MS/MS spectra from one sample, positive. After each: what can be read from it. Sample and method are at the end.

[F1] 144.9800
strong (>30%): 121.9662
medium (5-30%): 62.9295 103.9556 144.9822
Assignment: Reads as inorganic or metal-containing ion. This scan alone may not settle the call. Estimated probability 0.78. It comes off at 5.7 min.

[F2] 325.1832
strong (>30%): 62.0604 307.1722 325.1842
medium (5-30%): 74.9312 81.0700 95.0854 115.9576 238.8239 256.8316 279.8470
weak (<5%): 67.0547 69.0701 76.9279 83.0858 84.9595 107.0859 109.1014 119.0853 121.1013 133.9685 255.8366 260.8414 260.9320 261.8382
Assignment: Precursor loses H2O to 307.1722. Low-mass fragments fit 95.0854 C7H11+, 81.0700 C6H9+, 62.0604 C2H8NO+. No formula scored well. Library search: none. It comes off at 5.7 min.

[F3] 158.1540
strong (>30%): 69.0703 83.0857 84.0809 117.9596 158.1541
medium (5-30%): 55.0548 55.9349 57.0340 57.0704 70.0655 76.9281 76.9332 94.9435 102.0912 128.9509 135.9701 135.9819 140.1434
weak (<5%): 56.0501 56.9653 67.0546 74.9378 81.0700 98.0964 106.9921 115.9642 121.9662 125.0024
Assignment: Likely formula C9H19NO ([M+H]+, ion C9H20NO+). Estimated probability 0.77. It comes off at 5.7 min.
Annotated peaks: 55.0548 C4H7+; 56.0501 C3H6N+; 57.0340 C3H5O+; 57.0704 C4H9+; 67.0546 C5H7+ (loss of C4H13NO); 69.0703 C5H9+ (loss of C4H11NO); 70.0655 C4H8N+ (loss of C5H12O); 81.0700 C6H9+ (loss of C3H11NO); 83.0857 C6H11+ (loss of C3H9NO); 84.0809 C5H10N+ (loss of C4H10O); 98.0964 C6H12N+ (loss of C3H8O); 102.0912 C5H12NO+ (loss of C4H8); 140.1434 C9H18N+ (loss of H2O); 158.1541 C9H20NO+ (precursor)

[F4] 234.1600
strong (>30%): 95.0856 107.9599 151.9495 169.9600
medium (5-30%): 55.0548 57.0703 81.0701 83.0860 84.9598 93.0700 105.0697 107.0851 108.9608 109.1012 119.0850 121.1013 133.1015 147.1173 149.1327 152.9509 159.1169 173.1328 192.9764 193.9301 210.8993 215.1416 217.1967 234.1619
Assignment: Low-mass fragments fit 173.1328 C13H17+, 159.1169 C12H15+, 149.1327 C11H17+, 147.1173 C11H15+, 133.1015 C10H13+, 121.1013 C9H13+, 119.0850 C9H11+, 109.1012 C8H13+, 107.0851 C8H11+, 105.0697 C8H9+, 95.0856 C7H11+, 93.0700 C7H9+, 83.0860 C6H11+, 81.0701 C6H9+, 57.0703 C4H9+, 55.0548 C4H7+. No formula scored well. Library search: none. It comes off at 5.7 min.

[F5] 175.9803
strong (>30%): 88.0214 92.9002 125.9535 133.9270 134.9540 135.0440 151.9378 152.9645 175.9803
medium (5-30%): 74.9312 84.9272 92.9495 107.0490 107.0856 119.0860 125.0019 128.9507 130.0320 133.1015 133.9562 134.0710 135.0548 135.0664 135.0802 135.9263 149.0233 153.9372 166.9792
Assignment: Reads as inorganic or metal-containing ion. Estimated probability 0.80. It comes off at 5.7 min.

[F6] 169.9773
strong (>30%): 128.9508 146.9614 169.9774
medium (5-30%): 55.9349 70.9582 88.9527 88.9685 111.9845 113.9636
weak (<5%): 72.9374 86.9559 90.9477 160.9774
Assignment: Reads as inorganic or metal-containing ion. Estimated probability 0.80. It comes off at 5.7 min.

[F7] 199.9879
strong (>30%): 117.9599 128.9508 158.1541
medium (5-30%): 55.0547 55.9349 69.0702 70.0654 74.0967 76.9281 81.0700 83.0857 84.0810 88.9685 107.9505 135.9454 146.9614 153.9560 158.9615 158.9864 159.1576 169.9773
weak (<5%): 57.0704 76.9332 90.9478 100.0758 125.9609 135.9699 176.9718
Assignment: Reads as inorganic or metal-containing ion. Estimated probability 0.80. It comes off at 5.7 min.

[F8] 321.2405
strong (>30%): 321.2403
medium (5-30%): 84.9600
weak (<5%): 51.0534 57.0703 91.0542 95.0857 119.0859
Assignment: Best ion formula, uncertain: C18H34NaO3+. This scan alone may not settle the call. Estimated probability 0.82. It comes off at 5.7 min.
Ranked candidates for C18H34O3 [M+Na]+: FA 18:1+1O, CCCCCCCCC1OC1CCCCCCCC(=O)O 0.38; 12-Oxooctadecanoic acid, CCCCCCC(=O)CCCCCCCCCCC(=O)O 0.05; 10-Oxooctadecanoic acid, CCCCCCCCC(=O)CCCCCCCCC(=O)O 0.03; not listed 0.54
Annotated peaks: 57.0703 C4H9+; 91.0542 C7H7+; 95.0857 C7H11+; 119.0859 C9H11+; 321.2403 C18H34NaO3+ (precursor)

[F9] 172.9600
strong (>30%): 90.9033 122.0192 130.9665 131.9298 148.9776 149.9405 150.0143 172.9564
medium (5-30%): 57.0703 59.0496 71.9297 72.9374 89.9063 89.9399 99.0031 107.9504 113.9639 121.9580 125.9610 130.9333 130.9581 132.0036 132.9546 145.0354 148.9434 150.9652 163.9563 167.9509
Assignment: Reads as inorganic or metal-containing ion. Estimated probability 0.80. It comes off at 5.7 min.

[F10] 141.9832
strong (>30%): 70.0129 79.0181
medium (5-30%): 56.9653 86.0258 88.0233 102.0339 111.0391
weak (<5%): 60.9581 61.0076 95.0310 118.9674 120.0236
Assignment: Low-mass fragments fit 79.0181 C5H3O+. No formula scored well. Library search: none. It comes off at 5.7 min.

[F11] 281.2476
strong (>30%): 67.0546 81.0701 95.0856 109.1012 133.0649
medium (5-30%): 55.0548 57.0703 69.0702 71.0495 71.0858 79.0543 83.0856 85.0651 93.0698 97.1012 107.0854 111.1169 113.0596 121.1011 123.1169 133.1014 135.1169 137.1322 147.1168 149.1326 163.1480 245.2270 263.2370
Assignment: The ion is C18H33O2+. Estimated probability 1.00. It comes off at 5.8 min.
Annotated peaks: 55.0548 C4H7+; 57.0703 C4H9+; 67.0546 C5H7+; 69.0702 C5H9+; 71.0495 C4H7O+; 71.0858 C5H11+; 79.0543 C6H7+; 81.0701 C6H9+; 83.0856 C6H11+; 85.0651 C5H9O+; 93.0698 C7H9+; 95.0856 C7H11+; 97.1012 C7H13+; 107.0854 C8H11+; 109.1012 C8H13+; 111.1169 C8H15+; 113.0596 C6H9O2+; 121.1011 C9H13+; 123.1169 C9H15+; 133.1014 C10H13+; 135.1169 C10H15+; 137.1322 C10H17+; 147.1168 C11H15+; 149.1326 C11H17+; 163.1480 C12H19+; 245.2270 C18H29+ (loss of 2 H2O); 263.2370 C18H31O+ (loss of H2O)

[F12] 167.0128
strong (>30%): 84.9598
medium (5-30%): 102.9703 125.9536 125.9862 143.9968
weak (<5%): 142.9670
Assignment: Reads as inorganic or metal-containing ion. Estimated probability 0.80. It comes off at 5.8 min.

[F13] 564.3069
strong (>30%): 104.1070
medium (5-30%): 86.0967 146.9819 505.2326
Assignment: A weak lead: LPC 20:5, C28H48NO7P, [M+Na]+. Estimated probability 0.51. It comes off at 5.8 min.
Annotated peaks: 86.0967 C5H12N+; 104.1070 C5H14NO+; 146.9819 C2H5NaO4P+; 505.2326 C25H39NaO7P+ (loss of C3H9N)

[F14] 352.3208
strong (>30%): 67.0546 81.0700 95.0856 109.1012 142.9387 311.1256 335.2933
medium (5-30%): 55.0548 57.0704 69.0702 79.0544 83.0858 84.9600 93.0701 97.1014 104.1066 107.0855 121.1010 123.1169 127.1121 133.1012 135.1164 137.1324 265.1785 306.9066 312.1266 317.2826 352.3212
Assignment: The ion is C22H42NO2+. Estimated probability 0.99. It comes off at 5.8 min.
Annotated peaks: 55.0548 C4H7+; 57.0704 C4H9+; 67.0546 C5H7+; 69.0702 C5H9+; 79.0544 C6H7+; 81.0700 C6H9+; 83.0858 C6H11+; 93.0701 C7H9+; 95.0856 C7H11+; 97.1014 C7H13+; 107.0855 C8H11+; 109.1012 C8H13+; 121.1010 C9H13+; 123.1169 C9H15+; 127.1121 C8H15O+; 133.1012 C10H13+; 135.1164 C10H15+; 137.1324 C10H17+; 335.2933 C22H39O2+ (loss of NH3); 352.3212 C22H42NO2+ (precursor)

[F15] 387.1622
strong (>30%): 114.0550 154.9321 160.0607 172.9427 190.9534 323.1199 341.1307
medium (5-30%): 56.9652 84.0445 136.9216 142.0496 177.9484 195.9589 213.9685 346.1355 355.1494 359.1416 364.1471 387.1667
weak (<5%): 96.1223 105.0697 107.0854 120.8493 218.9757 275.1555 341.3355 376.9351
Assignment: Low-mass fragments fit 160.0607 C6H10NO4+, 142.0496 C6H8NO3+, 114.0550 C5H8NO2+, 84.0445 C4H6NO+. Commonly read as 84.0445 (glutamate or glutamine fragment), though other structures fit. No formula scored well. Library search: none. It comes off at 5.8 min.

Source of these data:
Organism or sample type: Mus musculus
Instrument: Q Exactive
Study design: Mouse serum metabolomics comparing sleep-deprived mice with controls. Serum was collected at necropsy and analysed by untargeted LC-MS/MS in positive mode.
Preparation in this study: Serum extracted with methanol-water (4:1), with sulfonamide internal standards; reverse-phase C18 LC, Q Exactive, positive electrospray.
Extract: methanol-water (4:1)
Strain: C57BL/6N
Method: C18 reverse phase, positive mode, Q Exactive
Material: serum
Treatment: sleep deprivation
Dataset: ONR Primary - plasma
